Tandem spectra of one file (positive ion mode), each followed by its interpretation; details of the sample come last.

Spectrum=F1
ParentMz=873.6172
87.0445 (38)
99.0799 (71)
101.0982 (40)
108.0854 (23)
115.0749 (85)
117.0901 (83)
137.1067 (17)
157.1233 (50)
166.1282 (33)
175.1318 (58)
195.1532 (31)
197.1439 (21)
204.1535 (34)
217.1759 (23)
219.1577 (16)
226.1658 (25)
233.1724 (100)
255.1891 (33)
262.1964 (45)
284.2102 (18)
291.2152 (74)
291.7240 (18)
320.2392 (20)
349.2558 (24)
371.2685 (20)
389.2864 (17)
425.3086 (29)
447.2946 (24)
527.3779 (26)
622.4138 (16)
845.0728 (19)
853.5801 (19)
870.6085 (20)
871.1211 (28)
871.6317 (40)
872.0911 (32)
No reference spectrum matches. Formula: undetermined. Small ions: 137.1067 C8H13N2+, 87.0445 C4H7O2+. RT = 523 s

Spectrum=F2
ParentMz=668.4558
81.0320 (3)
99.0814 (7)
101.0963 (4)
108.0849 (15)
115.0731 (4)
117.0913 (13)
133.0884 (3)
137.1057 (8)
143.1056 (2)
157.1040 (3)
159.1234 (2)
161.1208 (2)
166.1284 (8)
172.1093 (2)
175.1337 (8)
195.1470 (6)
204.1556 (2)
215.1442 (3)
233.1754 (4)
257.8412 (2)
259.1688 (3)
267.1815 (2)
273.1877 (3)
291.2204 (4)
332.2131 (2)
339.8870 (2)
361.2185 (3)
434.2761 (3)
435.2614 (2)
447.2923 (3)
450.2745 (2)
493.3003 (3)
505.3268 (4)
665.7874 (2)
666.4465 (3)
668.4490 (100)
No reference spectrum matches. Formula: undetermined. Small ions: 159.1234 C6H15N4O+, 117.0913 C6H13O2+, 101.0963 C6H13O+. RT = 523 s

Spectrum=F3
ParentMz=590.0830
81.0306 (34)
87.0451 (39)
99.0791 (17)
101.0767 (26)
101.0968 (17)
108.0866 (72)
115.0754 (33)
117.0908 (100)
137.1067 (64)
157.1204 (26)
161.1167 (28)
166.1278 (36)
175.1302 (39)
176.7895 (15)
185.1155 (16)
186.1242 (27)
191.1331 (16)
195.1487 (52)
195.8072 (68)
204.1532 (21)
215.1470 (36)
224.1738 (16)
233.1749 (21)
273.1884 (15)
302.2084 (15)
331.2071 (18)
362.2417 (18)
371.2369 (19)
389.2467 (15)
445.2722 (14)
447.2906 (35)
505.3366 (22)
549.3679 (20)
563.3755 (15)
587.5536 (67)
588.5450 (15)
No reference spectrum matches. Formula: undetermined. Small ions: 137.1067 C8H13N2+, 117.0908 C6H13O2+, 115.0754 C6H11O2+. RT = 523 s

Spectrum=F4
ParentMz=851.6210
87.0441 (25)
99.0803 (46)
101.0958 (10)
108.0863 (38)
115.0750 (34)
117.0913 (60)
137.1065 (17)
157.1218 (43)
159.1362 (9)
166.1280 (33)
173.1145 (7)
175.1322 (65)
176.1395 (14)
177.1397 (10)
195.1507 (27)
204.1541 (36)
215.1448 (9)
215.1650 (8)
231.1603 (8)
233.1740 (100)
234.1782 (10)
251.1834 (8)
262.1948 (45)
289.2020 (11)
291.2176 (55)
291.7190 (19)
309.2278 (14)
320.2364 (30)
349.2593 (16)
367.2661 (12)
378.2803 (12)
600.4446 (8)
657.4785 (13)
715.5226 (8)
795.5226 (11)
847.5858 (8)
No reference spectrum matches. Formula: undetermined. Small ions: 137.1065 C8H13N2+, 117.0913 C6H13O2+, 115.0750 C6H11O2+, 101.0958 C6H13O+, 99.0803 C6H11O+, 87.0441 C4H7O2+. RT = 526 s

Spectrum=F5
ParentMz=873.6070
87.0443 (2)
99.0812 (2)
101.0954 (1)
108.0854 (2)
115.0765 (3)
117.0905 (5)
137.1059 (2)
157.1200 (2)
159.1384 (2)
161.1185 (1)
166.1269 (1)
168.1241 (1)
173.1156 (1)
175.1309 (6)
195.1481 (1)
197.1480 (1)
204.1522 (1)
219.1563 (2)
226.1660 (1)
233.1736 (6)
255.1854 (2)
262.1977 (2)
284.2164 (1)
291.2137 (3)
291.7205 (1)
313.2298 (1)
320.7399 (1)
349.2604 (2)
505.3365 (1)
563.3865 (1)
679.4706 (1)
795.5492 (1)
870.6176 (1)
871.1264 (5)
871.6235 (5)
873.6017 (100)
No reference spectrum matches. Formula: undetermined. Small ions: 168.1241 C7H14N5+, 159.1384 C9H19O2+, 87.0443 C4H7O2+. RT = 525 s

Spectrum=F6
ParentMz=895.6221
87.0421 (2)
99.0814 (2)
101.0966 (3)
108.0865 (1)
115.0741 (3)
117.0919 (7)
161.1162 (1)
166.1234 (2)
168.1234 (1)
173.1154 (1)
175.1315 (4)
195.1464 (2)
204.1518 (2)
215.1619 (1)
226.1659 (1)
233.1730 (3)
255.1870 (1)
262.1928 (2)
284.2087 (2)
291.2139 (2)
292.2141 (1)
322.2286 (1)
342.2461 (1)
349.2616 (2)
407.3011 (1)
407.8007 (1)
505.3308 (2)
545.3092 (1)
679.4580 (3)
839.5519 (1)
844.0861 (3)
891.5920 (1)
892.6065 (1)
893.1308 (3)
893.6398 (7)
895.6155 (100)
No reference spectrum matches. Formula: undetermined. Small ions: 168.1234 C7H14N5+, 101.0966 C6H13O+. RT = 520 s

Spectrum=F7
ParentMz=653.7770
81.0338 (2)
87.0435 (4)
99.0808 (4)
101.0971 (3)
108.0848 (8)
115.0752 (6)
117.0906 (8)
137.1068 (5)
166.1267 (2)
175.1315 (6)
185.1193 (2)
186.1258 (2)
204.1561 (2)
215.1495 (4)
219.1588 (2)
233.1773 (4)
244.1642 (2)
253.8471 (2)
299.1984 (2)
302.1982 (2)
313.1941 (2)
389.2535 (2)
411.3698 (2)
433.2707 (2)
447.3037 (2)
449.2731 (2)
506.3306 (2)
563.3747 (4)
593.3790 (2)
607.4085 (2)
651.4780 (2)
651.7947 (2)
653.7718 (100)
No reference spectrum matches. Formula: undetermined. Small ions: 137.1068 C8H13N2+, 117.0906 C6H13O2+, 115.0752 C6H11O2+, 99.0808 C6H11O+, 87.0435 C4H7O2+, 81.0338 C5H5O+. RT = 526 s

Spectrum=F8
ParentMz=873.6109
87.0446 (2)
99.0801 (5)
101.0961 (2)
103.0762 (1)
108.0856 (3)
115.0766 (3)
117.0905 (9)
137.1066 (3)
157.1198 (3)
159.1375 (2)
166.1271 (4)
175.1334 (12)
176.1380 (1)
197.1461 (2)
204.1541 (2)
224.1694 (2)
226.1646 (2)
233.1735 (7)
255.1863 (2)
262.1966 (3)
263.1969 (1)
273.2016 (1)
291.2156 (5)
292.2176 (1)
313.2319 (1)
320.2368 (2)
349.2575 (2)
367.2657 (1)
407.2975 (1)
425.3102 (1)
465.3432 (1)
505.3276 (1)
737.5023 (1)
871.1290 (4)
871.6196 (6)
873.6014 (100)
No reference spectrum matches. Formula: undetermined. Small ions: 159.1375 C9H19O2+, 137.1066 C8H13N2+, 101.0961 C6H13O+, 99.0801 C6H11O+, 87.0446 C4H7O2+. RT = 524 s

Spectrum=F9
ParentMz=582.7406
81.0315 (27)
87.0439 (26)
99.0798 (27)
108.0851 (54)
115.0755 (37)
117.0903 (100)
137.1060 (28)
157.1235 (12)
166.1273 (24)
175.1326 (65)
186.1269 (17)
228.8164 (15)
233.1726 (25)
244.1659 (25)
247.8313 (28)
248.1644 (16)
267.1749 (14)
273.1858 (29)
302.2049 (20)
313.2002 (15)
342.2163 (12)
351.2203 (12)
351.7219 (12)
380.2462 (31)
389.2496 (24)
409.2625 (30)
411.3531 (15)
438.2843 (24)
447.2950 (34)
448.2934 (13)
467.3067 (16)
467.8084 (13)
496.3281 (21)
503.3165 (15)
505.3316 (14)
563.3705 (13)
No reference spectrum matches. Formula: undetermined. Small ions: 115.0755 C6H11O2+, 87.0439 C4H7O2+. RT = 526 s

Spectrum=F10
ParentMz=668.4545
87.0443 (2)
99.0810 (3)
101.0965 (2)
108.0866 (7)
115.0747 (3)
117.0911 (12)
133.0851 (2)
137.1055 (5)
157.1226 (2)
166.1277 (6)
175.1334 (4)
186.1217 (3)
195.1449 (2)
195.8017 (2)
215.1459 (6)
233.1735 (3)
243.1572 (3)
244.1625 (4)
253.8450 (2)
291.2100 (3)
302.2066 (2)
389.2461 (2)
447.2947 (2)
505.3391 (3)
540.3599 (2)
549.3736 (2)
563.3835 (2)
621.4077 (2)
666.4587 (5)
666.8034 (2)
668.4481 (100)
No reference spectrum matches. Formula: undetermined. Small ions: 157.1226 C9H17O2+, 117.0911 C6H13O2+, 101.0965 C6H13O+, 99.0810 C6H11O+, 87.0443 C4H7O2+. RT = 525 s

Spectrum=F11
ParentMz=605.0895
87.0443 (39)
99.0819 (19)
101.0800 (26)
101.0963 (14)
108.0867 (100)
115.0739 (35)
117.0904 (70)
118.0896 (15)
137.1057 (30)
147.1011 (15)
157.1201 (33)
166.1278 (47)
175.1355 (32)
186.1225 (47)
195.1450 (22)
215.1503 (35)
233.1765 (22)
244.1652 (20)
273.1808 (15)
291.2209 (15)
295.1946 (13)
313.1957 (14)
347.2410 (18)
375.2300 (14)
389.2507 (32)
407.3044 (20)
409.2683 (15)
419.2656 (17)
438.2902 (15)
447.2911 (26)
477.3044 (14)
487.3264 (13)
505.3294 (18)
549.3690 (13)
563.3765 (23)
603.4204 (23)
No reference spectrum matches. Formula: undetermined. Small ions: 147.1011 C7H15O3+, 101.0963 C6H13O+, 87.0443 C4H7O2+. RT = 520 s

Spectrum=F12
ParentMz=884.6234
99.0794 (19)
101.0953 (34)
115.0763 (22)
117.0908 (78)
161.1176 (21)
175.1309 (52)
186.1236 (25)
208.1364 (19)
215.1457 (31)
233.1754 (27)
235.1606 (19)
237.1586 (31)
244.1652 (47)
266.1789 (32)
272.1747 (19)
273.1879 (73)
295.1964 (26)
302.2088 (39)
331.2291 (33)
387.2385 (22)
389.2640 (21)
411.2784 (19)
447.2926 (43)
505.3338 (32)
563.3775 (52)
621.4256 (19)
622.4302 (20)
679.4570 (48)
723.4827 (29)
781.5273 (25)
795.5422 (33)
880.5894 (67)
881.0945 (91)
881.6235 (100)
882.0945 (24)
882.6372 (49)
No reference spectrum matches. Formula: undetermined. Small ions: 161.1176 C8H17O3+, 117.0908 C6H13O2+. RT = 521 s

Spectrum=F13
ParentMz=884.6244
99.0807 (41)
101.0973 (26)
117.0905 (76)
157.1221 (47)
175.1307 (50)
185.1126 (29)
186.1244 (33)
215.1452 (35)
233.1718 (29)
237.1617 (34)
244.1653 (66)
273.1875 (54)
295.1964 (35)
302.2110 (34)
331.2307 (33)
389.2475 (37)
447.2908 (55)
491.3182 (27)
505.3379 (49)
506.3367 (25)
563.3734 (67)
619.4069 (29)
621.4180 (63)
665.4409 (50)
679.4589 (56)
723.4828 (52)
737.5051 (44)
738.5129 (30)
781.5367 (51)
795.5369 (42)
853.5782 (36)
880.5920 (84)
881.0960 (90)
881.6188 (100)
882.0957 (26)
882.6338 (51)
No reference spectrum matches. Formula: undetermined. Neutral losses: CH5N to 853.5782. Small ions: 157.1221 C9H17O2+, 99.0807 C6H11O+. RT = 522 s

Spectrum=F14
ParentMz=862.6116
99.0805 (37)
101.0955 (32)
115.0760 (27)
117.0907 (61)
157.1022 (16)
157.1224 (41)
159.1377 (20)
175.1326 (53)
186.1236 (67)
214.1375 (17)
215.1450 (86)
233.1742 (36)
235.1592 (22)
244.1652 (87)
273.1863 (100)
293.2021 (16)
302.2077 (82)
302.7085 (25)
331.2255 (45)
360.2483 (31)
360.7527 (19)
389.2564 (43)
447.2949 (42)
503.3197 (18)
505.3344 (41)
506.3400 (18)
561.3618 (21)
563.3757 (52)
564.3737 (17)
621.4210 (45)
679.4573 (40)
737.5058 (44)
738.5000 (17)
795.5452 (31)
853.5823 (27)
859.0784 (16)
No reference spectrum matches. Formula: undetermined. Small ions: 159.1377 C9H19O2+, 157.1224 C9H17O2+, 117.0907 C6H13O2+, 99.0805 C6H11O+. RT = 527 s

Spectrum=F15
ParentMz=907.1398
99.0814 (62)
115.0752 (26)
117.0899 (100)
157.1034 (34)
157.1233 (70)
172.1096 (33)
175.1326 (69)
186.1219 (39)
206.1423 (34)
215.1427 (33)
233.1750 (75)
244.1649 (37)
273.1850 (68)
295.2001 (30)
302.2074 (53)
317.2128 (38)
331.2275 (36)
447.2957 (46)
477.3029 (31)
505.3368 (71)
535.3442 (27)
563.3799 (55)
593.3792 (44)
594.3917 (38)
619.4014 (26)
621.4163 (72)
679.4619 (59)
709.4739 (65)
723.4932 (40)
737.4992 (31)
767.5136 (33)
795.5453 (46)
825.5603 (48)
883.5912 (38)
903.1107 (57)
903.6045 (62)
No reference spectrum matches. Formula: undetermined. Small ions: 115.0752 C6H11O2+. RT = 521 s

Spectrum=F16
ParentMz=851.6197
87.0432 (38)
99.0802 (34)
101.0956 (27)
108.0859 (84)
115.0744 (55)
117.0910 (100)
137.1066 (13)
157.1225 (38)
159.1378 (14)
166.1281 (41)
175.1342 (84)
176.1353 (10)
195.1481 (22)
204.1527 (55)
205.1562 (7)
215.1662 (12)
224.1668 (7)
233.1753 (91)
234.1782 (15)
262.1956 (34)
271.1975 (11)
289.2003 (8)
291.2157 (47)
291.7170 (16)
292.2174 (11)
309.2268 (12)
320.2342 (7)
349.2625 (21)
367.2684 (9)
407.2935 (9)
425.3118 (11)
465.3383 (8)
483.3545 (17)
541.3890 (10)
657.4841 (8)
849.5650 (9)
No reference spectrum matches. Formula: undetermined. Small ions: 159.1378 C9H19O2+, 157.1225 C9H17O2+, 137.1066 C8H13N2+, 117.0910 C6H13O2+, 99.0802 C6H11O+, 87.0432 C4H7O2+. RT = 527 s
